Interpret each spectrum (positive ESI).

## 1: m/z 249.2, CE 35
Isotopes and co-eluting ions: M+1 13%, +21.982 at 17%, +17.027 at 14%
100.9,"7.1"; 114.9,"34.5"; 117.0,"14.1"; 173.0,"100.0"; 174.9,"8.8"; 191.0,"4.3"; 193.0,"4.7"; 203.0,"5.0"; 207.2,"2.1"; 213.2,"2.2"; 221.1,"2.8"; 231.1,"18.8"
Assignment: Tentative composition C13H29O4+. This spectrum alone may not be enough to confirm it. RT 2754 s.

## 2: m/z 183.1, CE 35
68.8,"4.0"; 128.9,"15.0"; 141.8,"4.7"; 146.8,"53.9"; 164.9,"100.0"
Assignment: Tentative composition C6H15O6+. This spectrum alone may not be enough to confirm it. RT 2795 s.

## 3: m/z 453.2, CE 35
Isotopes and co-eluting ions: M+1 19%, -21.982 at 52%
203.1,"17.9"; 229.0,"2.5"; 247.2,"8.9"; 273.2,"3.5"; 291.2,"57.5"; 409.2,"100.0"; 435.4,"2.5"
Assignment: Tentative composition C20H30NaO10+. This spectrum alone may not be enough to confirm it. RT 2769 s.

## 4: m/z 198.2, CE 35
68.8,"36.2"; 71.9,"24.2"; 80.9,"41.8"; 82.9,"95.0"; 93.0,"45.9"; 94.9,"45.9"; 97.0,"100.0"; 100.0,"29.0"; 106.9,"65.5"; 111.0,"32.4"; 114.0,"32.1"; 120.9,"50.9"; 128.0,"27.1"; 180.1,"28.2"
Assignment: Tentative composition C12H24NO+. This spectrum alone may not be enough to confirm it. RT 2750 s.

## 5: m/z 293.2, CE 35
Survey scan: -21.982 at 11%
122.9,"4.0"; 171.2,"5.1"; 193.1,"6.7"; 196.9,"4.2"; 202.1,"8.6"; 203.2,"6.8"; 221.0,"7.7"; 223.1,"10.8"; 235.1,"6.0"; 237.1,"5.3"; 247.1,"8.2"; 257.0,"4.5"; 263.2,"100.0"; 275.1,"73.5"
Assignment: Tentative composition C17H25O4+. This spectrum alone may not be enough to confirm it. RT 3011 s.

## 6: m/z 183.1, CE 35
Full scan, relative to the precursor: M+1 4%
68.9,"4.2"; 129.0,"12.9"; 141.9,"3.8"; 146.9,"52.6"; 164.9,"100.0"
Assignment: Tentative composition C6H15O6+. This spectrum alone may not be enough to confirm it. RT 2888 s.

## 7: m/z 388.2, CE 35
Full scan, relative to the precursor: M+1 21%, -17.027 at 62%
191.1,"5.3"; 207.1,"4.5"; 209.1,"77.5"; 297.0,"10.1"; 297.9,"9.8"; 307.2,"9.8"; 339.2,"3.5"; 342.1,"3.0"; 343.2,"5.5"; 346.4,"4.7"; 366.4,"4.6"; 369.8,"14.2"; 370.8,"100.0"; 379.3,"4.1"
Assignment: Tentative composition C19H34NO7+. This spectrum alone may not be enough to confirm it. RT 2864 s.

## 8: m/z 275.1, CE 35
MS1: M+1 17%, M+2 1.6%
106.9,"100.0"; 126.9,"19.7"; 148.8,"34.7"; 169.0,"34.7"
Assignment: Tentative composition C15H15O5+. This spectrum alone may not be enough to confirm it. RT 2897 s.

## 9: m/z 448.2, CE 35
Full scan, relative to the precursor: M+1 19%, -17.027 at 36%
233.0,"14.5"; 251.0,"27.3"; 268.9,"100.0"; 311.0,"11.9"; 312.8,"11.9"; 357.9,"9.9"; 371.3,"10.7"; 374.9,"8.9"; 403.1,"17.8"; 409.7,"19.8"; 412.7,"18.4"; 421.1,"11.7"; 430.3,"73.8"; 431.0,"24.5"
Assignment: Tentative composition C20H34NO10+. This spectrum alone may not be enough to confirm it. RT 2764 s.

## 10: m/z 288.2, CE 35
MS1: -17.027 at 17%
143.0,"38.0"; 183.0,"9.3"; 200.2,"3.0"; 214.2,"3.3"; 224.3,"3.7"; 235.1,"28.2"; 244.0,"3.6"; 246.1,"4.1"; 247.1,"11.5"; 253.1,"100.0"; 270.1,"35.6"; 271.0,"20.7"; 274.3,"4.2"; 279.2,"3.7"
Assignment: Tentative composition C15H30NO4+. This spectrum alone may not be enough to confirm it. RT 3017 s.

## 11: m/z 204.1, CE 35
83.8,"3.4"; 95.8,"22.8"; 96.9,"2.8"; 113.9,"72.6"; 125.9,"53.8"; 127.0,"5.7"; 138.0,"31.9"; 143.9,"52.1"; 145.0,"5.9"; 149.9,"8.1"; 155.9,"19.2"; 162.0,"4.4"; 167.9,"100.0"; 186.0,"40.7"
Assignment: Tentative composition C8H14NO5+. This spectrum alone may not be enough to confirm it. RT 3037 s.

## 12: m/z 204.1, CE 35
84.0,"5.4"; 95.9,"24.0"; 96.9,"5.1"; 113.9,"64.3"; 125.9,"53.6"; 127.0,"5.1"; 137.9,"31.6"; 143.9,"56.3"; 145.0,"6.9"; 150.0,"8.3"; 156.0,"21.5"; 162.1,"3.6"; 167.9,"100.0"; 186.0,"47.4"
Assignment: Tentative composition C8H14NO5+. This spectrum alone may not be enough to confirm it. RT 3093 s.

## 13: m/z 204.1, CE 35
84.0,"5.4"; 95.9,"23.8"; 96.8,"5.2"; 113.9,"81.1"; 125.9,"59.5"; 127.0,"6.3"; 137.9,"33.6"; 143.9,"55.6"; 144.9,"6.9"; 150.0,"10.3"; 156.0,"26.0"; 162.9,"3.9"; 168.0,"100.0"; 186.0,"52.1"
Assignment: Tentative composition C8H14NO5+. This spectrum alone may not be enough to confirm it. RT 2932 s.

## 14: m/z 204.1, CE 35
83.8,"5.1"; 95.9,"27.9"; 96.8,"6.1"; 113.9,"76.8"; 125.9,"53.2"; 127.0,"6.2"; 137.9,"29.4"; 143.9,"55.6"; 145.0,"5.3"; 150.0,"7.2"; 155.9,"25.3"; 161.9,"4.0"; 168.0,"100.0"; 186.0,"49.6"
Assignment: Tentative composition C8H14NO5+. This spectrum alone may not be enough to confirm it. RT 2731 s.

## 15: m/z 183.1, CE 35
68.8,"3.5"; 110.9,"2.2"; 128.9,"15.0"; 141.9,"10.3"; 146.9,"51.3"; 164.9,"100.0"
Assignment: Tentative composition C6H15O6+. This spectrum alone may not be enough to confirm it. RT 3024 s.

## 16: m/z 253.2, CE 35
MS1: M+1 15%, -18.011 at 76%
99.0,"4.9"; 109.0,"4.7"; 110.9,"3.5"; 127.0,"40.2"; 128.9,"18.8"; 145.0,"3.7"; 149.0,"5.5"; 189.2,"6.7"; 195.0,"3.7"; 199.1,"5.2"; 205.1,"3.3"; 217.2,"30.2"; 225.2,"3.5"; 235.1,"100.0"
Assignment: Tentative composition C15H25O3+. This spectrum alone may not be enough to confirm it. RT 3011 s.

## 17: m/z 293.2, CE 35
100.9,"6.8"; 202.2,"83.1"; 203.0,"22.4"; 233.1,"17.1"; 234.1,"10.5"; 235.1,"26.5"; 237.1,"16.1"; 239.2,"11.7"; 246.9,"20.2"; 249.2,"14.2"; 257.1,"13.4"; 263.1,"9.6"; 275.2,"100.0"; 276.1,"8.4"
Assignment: Tentative composition C17H25O4+. This spectrum alone may not be enough to confirm it. RT 3094 s.

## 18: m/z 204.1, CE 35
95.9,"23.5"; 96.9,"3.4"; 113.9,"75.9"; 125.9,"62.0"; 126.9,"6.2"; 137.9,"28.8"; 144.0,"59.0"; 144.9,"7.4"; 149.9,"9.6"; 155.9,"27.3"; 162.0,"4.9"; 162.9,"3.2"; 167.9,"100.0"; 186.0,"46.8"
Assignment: Tentative composition C8H14NO5+. This spectrum alone may not be enough to confirm it. RT 2877 s.

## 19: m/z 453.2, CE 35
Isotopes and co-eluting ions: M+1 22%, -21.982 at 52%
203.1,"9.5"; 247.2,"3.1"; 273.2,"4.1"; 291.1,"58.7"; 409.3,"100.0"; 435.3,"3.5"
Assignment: Tentative composition C20H30NaO10+. This spectrum alone may not be enough to confirm it. RT 2912 s.

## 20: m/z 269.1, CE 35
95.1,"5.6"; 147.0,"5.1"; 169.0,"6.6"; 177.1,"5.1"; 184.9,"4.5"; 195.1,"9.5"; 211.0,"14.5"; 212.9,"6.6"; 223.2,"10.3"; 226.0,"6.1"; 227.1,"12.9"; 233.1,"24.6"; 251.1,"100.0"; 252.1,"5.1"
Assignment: Tentative composition C12H22NaO5+. This spectrum alone may not be enough to confirm it. RT 2913 s.

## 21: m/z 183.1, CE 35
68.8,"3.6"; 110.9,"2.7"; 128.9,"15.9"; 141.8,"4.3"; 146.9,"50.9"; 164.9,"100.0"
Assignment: Tentative composition C6H15O6+. This spectrum alone may not be enough to confirm it. RT 2859 s.

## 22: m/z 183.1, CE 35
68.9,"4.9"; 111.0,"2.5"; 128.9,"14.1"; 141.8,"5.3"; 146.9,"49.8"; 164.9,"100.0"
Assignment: Tentative composition C6H15O6+. This spectrum alone may not be enough to confirm it. RT 2961 s.

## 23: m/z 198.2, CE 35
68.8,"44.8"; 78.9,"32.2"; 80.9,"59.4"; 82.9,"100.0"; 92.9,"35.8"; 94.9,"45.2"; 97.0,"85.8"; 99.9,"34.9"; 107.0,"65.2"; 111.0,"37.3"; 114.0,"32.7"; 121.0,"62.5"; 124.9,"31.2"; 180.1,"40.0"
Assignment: Tentative composition C12H24NO+. This spectrum alone may not be enough to confirm it. RT 3070 s.

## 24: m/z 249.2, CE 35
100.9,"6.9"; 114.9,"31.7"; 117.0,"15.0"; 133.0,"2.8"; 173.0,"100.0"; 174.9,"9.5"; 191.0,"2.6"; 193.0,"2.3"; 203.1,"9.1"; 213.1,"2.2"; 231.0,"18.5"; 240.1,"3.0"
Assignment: Tentative composition C13H29O4+. This spectrum alone may not be enough to confirm it. RT 2861 s.

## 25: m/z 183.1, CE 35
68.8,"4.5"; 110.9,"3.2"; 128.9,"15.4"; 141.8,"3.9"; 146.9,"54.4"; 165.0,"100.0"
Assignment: Tentative composition C6H15O6+. This spectrum alone may not be enough to confirm it. RT 2773 s.

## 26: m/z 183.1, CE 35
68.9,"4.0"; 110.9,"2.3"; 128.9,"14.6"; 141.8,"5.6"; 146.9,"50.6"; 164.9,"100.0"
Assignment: Tentative composition C6H15O6+. This spectrum alone may not be enough to confirm it. RT 2988 s.

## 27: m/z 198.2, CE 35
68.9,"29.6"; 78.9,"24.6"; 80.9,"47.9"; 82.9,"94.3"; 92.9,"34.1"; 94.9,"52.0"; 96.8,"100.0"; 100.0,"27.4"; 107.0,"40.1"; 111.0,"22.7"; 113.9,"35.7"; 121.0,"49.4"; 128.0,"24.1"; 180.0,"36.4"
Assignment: Tentative composition C12H24NO+. This spectrum alone may not be enough to confirm it. RT 2873 s.

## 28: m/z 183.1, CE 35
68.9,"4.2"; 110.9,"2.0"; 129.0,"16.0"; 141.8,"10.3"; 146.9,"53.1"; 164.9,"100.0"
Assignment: Tentative composition C6H15O6+. This spectrum alone may not be enough to confirm it. RT 3075 s.

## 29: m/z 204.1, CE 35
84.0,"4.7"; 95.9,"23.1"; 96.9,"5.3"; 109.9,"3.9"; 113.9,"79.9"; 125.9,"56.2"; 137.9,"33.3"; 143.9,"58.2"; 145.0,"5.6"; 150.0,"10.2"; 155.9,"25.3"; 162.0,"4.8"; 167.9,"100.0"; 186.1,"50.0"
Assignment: Tentative composition C8H14NO5+. This spectrum alone may not be enough to confirm it. RT 2754 s.

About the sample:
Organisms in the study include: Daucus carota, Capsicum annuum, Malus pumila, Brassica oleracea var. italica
MS platform: LTQ-FT (Thermo Fisher Scientific)
Sample: tissue: fruit; isolate: KDRI2022_SE62_KP001; organism: Malus pumila
Title: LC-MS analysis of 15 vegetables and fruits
